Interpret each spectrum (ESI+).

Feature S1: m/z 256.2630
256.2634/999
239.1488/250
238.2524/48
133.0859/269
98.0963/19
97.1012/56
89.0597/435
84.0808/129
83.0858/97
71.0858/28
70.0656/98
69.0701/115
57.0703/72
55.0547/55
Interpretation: Ion C16H34NO+, likely [M+H]+ of C16H33NO; structure open. Retention time: 5.8 min.

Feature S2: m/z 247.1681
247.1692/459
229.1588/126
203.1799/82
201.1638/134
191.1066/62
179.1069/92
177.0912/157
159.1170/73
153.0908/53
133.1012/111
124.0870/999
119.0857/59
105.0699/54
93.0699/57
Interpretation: Tentative composition C16H23O2+. May be an in-source fragment. Retention time: 5.8 min.

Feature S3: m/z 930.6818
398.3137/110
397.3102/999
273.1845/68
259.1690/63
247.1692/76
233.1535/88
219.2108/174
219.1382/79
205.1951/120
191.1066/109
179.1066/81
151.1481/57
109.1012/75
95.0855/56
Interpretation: Ion C58H92NO8+, likely [2M+NH4]+ of C29H44O4; structure open. This ion alone may not settle the call. Estimated probability 0.77. Retention time: 5.8 min.
Assigned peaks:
- 397.3102: C27H41O2+
- 273.1845: C18H25O2+
- 259.1690: C17H23O2+
- 247.1692: C16H23O2+
- 233.1535: C15H21O2+
- 219.2108: C16H27+
- 219.1382: C14H19O2+
- 205.1951: C15H25+
- 191.1066: C12H15O2+
- 179.1066: C11H15O2+
- 151.1481: C11H19+
- 109.1012: C8H13+
- 95.0855: C7H11+

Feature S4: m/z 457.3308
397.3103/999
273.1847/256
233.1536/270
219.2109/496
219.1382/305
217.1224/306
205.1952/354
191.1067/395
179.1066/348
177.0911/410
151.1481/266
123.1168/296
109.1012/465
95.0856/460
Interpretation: Ion C29H45O4+, likely [M+H]+ of C29H44O4; structure open. Estimated probability 0.83. Retention time: 5.8 min.
Assigned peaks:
- 397.3103: C27H41O2+ loss of C2H4O2
- 273.1847: C18H25O2+
- 233.1536: C15H21O2+
- 219.2109: C16H27+
- 219.1382: C14H19O2+
- 217.1224: C14H17O2+
- 205.1952: C15H25+
- 191.1067: C12H15O2+
- 179.1066: C11H15O2+
- 177.0911: C11H13O2+
- 151.1481: C11H19+
- 123.1168: C9H15+
- 109.1012: C8H13+
- 95.0856: C7H11+

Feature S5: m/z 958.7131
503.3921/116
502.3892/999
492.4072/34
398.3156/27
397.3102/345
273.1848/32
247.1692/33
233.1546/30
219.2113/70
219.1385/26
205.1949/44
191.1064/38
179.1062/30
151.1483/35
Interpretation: Tentative composition C60H96NO8+. This ion alone may not settle the call. Estimated probability 0.65. Retention time: 5.8 min.
Assigned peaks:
- 502.3892: C31H52NO4+
- 397.3102: C27H41O2+
- 219.2113: C16H27+
- 205.1949: C15H25+

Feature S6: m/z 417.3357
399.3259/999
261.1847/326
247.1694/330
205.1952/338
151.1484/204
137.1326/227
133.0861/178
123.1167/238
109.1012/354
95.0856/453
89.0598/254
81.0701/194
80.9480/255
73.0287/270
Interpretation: Ion C27H45O3+, likely [M+H]+ of C27H44O3; structure open. Estimated probability 0.84. Retention time: 5.9 min.
Assigned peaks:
- 399.3259: C27H43O2+ loss of H2O
- 261.1847: C17H25O2+
- 247.1694: C16H23O2+
- 205.1952: C15H25+
- 151.1484: C11H19+
- 137.1326: C10H17+
- 123.1167: C9H15+
- 109.1012: C8H13+
- 95.0856: C7H11+
- 81.0701: C6H9+
- 73.0287: C3H5O2+

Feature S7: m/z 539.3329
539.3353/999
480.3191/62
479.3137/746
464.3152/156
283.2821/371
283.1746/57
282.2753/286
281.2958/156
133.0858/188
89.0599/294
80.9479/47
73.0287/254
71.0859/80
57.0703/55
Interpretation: Tentatively Fusidic acid, CC(=O)OC1CC2(C)C(CC(O)C3C4(C)CCC(O)C(C)C4CCC32C)C1=C(CCC=C(C)C)C(=O)O (C31H48O6, [M+Na]+). This scan alone may not settle the call. Estimated probability 0.64. Retention time: 5.9 min.
Assigned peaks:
- 539.3353: precursor
- 479.3137: C29H44NaO4+ loss of C2H4O2
- 464.3152: C27H44O6+•
- 73.0287: C3H5O2+
- 71.0859: C5H11+
- 57.0703: C4H9+
Ranked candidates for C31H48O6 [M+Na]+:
- Fusidic acid, CC(=O)OC1CC2(C)C(CC(O)C3C4(C)CCC(O)C(C)C4CCC32C)C1=C(CCC=C(C)C)C(=O)O, p=0.64
- none of these, p=0.36

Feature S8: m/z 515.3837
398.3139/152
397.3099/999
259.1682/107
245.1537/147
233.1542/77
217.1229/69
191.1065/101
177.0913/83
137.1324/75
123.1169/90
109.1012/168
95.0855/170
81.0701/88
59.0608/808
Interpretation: Tentative composition C31H51N2O4+. This ion alone may not settle the call. Estimated probability 0.88. Retention time: 5.9 min.
Assigned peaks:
- 397.3099: C27H41O2+
- 259.1682: C17H23O2+
- 245.1537: C16H21O2+
- 233.1542: C15H21O2+
- 217.1229: C14H17O2+
- 191.1065: C12H15O2+
- 177.0913: C11H13O2+
- 137.1324: C10H17+
- 123.1169: C9H15+
- 109.1012: C8H13+
- 95.0855: C7H11+
- 81.0701: C6H9+
- 59.0608: C2H7N2+

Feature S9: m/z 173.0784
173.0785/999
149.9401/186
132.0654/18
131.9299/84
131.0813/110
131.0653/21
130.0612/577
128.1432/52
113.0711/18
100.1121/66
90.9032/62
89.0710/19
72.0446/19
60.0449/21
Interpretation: Tentative composition C6H14NaO4+. This ion alone may not settle the call. Retention time: 5.9 min.

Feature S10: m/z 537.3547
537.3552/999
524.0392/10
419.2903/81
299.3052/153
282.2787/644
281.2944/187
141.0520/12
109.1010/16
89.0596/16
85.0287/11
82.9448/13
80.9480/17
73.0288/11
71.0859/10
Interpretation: Composition C32H50NaO5+; not identified further. This ion alone may not settle the call. Retention time: 5.9 min.

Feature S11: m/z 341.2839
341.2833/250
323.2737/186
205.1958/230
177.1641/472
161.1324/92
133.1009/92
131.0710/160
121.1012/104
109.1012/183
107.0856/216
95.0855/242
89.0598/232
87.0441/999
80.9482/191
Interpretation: Composition C24H37O+; not identified further. This scan alone may not settle the call. Estimated probability 0.96. Retention time: 5.9 min.
Assigned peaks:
- 341.2833: precursor
- 323.2737: C24H35+ loss of H2O
- 205.1958: C15H25+
- 177.1641: C13H21+
- 161.1324: C12H17+
- 133.1009: C10H13+
- 121.1012: C9H13+
- 109.1012: C8H13+
- 107.0856: C8H11+
- 95.0855: C7H11+

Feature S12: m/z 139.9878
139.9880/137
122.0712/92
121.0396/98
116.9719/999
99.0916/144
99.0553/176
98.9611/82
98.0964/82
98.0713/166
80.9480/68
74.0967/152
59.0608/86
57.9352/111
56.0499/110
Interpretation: Probably not a sample metabolite as such: nickel adduct ion, NiC4H6N2+. Estimated probability 0.60. Retention time: 5.9 min.

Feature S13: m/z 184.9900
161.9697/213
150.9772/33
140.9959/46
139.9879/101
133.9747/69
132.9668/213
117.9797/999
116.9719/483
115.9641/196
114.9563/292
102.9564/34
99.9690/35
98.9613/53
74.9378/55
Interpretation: Reads as inorganic or metal-containing ion. Estimated probability 0.80. Retention time: 5.9 min.

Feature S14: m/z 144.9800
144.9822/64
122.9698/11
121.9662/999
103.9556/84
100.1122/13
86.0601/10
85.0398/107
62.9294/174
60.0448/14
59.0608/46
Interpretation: Reads as inorganic or metal-containing ion. This scan alone may not settle the call. Estimated probability 0.78. Retention time: 5.9 min.

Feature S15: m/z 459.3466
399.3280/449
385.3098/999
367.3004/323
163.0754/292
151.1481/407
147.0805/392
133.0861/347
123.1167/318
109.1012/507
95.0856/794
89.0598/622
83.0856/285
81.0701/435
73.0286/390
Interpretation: Ion C29H47O4+, likely [M+H]+ of C29H46O4; structure open. Estimated probability 0.84. Retention time: 6.0 min.
Assigned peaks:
- 385.3098: C26H41O2+ loss of C3H6O2
- 367.3004: C26H39O+ loss of C3H8O3
- 163.0754: C10H11O2+
- 151.1481: C11H19+
- 147.0805: C10H11O+
- 123.1167: C9H15+
- 109.1012: C8H13+
- 95.0856: C7H11+
- 83.0856: C6H11+
- 81.0701: C6H9+
- 73.0286: C3H5O2+
Ranked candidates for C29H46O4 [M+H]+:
- CCC1(C)CCCC2(C)C1CCC1(C)C2CC(OC(C)=O)C2(C)C3C(=CCC12)C(C)OC3O (in silico), p=0.10
- CCC1(C)CCCC2(C)C1CCC1(C)C2CC(OC(C)=O)C2(C)C3C(=CCC12)COC3OC (in silico), p=0.06
- none of these, p=0.84

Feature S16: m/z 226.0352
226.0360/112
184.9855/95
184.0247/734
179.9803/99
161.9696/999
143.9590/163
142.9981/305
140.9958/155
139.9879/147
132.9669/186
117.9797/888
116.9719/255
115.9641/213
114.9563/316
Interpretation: Reads as inorganic or metal-containing ion. This scan alone may not settle the call. Estimated probability 0.78. Retention time: 6.0 min.

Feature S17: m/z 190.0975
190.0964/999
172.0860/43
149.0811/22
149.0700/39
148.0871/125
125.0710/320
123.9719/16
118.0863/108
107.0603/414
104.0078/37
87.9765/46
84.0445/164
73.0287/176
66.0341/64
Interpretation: Ion C10H12N3O+, likely [M+H]+ of C10H11N3O; structure open. Estimated probability 0.71. Retention time: 6.0 min.
Assigned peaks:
- 190.0964: precursor
- 172.0860: C10H10N3+ loss of H2O
- 149.0700: C8H9N2O+ loss of C2H3N
- 148.0871: C8H10N3+ loss of C2H2O
- 125.0710: C6H9N2O+ loss of C4H3N
- 107.0603: C6H7N2+ loss of C4H5NO
- 84.0445: C4H6NO+
- 66.0341: C4H4N+
Ranked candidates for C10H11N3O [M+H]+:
- Cc1cc(C)n2c(=O)cc(C)nc2n1 (in silico), p=0.12
- none of these, p=0.88

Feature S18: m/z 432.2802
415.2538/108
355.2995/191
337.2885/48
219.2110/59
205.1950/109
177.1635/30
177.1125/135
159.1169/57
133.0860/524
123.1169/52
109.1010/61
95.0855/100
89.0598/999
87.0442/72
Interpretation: [M+NH4]+ of C18H38O10, probably Nonaethylene glycol, OCCOCCOCCOCCOCCOCCOCCOCCOCCO. Estimated probability 0.83. Retention time: 6.0 min.
Assigned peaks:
- 415.2538: C18H39O10+ loss of NH3
- 219.2110: C16H27+
- 205.1950: C15H25+
- 177.1125: C8H17O4+ from *CCOCCOCCOCCO
- 159.1169: C12H15+
- 133.0860: C6H13O3+ from *CCOCCOCCO
- 123.1169: C9H15+
- 109.1010: C8H13+
- 95.0855: C7H11+
- 89.0598: C4H9O2+ from *CCOCCO
- 87.0442: C4H7O2+
Ranked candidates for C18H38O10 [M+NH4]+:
- Nonaethylene glycol, OCCOCCOCCOCCOCCOCCOCCOCCOCCO, p=0.83
- none of these, p=0.17

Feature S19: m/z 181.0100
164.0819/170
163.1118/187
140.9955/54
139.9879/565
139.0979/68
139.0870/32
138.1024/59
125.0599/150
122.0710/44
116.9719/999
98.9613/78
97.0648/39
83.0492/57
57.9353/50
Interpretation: Formula: undetermined. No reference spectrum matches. Retention time: 6.0 min.

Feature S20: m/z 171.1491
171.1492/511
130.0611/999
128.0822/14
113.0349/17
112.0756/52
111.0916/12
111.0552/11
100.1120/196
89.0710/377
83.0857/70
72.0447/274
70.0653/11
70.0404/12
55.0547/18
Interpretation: Ion C9H19N2O+, likely [M+H]+ of C9H18N2O; structure open. Retention time: 6.0 min.

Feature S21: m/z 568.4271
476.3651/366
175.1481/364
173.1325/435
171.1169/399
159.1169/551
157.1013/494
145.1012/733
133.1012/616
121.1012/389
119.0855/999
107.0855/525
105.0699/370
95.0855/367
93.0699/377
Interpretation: Low-mass fragments fit 173.1325 C13H17+, 171.1169 C13H15+, 159.1169 C12H15+, 157.1013 C12H13+, 145.1012 C11H13+, 133.1012 C10H13+, 121.1012 C9H13+, 119.0855 C9H11+, 107.0855 C8H11+, 105.0699 C8H9+, 95.0855 C7H11+, 93.0699 C7H9+. Ranked ion formulas (unconfirmed): C36H59NO2P+, score 0.13. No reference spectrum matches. Retention time: 6.0 min.

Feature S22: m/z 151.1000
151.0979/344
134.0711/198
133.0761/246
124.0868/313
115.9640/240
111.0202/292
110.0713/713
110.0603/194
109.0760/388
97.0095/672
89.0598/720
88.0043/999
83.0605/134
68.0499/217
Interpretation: Tentative composition C7H11N4+. Retention time: 6.0 min.

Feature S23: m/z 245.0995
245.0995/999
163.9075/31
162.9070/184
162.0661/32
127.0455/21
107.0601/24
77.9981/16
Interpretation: Composition C9H18NaO6+; not identified further. This ion alone may not settle the call. Retention time: 6.1 min.

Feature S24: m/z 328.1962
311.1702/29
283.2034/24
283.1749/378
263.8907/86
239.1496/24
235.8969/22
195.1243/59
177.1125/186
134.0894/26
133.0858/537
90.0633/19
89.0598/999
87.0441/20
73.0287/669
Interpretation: [M+NH4]+ of C13H26O8, probably O=COCCOCCOCCOCCOCCOCCO. Estimated probability 0.75. Retention time: 6.1 min.
Assigned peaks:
- 283.1749: C12H27O7+ loss of CH3NO
- 177.1125: C8H17O4+ from *CCOCCOCCOCCO
- 133.0858: C6H13O3+ from *CCOCCOCCO
- 89.0598: C4H9O2+ from *CCOCCO
- 73.0287: C3H5O2+
Ranked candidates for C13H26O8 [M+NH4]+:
- O=COCCOCCOCCOCCOCCOCCO, p=0.75
- none of these, p=0.25

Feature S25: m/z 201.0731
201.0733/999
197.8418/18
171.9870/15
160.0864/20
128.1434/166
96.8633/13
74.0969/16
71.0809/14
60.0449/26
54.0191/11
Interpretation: Tentative composition C7H14NaO5+. This ion alone may not settle the call. Retention time: 6.1 min.

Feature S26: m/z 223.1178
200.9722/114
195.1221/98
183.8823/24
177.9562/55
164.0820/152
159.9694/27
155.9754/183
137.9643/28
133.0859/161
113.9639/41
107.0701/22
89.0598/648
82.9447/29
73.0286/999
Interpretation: Tentatively 2-[2-[2-(2-hydroxyethoxy)ethoxy]ethoxy]ethyl formate, O=COCCOCCOCCOCCO (C9H18O6, [M+H]+). Estimated probability 0.53. Retention time: 6.1 min.
Assigned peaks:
- 195.1221: C8H19O5+ loss of CO
- 133.0859: C6H13O3+ loss of C3H6O3
- 89.0598: C4H9O2+
- 73.0286: C3H5O2+
Ranked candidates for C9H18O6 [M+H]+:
- 2-[2-[2-(2-hydroxyethoxy)ethoxy]ethoxy]ethyl formate, O=COCCOCCOCCOCCO, p=0.53
- none of these, p=0.47

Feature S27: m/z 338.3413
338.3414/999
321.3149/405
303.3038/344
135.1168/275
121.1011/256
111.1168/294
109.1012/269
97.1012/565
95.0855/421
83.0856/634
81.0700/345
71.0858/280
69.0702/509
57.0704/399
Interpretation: Ion C22H44NO+, likely [M+H]+ of C22H43NO; structure open. Class: Fatty Acyls. Estimated probability 0.96. Retention time: 6.1 min.
Assigned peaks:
- 338.3414: precursor
- 321.3149: C22H41O+ loss of NH3
- 303.3038: C22H39+ loss of H2O + NH3
- 135.1168: C10H15+
- 121.1011: C9H13+
- 111.1168: C8H15+
- 109.1012: C8H13+
- 97.1012: C7H13+
- 95.0855: C7H11+
- 83.0856: C6H11+
- 81.0700: C6H9+
- 71.0858: C5H11+
- 69.0702: C5H9+
- 57.0704: C4H9+

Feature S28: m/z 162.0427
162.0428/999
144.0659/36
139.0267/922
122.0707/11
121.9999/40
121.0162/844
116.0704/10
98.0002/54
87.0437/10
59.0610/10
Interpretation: Probably not a sample metabolite as such: calcium adduct ion, CaC2H10N4O2+. Estimated probability 0.67. Retention time: 6.1 min.

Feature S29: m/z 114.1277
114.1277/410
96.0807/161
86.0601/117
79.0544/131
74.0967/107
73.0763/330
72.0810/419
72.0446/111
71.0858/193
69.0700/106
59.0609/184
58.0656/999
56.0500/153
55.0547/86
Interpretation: Ion C7H16N+, likely [M+H]+ of C7H15N; structure open. Estimated probability 0.85. Retention time: 6.1 min.
Assigned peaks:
- 114.1277: precursor
- 74.0967: C4H12N+ loss of C3H4
- 72.0810: C4H10N+ loss of C3H6
- 71.0858: C5H11+ loss of C2H5N
- 69.0700: C5H9+ loss of C2H7N
- 58.0656: C3H8N+ loss of C4H8
- 56.0500: C3H6N+ loss of C4H10
- 55.0547: C4H7+ loss of C3H9N

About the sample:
Source given for the study: environmental samples
Instrument: Q Exactive
Preparation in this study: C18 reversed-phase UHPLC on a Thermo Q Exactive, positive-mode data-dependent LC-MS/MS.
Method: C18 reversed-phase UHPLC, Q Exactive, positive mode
Title: EMP 500 Metabolomics
Keywords: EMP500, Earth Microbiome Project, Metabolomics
